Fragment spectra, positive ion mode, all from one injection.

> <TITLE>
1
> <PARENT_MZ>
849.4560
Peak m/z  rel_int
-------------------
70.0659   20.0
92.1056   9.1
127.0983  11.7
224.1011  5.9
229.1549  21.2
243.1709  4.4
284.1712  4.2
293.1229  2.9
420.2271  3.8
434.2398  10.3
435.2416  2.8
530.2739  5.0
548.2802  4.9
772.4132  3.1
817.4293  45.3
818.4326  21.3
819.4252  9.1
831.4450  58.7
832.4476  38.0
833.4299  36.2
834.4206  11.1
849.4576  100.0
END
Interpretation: Small ions: 127.0983 C5H11N4+, 70.0659 C4H8N+. Possible markers: 70.0659 (proline immonium). tR 604 s.

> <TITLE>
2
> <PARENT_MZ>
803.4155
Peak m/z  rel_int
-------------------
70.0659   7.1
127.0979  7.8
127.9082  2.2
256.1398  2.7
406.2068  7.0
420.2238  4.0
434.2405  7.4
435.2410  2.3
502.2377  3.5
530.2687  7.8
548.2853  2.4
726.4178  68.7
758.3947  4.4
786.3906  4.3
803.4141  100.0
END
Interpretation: Small ions: 127.0979 C5H11N4+, 70.0659 C4H8N+. tR 604 s.

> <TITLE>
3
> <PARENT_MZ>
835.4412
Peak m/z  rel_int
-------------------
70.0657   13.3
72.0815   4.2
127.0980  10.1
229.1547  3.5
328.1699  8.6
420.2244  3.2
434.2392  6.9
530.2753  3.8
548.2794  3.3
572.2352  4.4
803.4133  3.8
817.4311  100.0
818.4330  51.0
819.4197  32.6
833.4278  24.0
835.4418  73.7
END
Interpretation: Small ions: 127.0980 C5H11N4+, 70.0657 C4H8N+. tR 605 s.

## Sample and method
Species: Theonella swinhoei
Acquired on: Q Exactive
Preparation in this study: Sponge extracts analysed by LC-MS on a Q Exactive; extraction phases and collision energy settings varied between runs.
Run details: material: sponge tissue
Study: Theonella swinhoei (white chemotype)
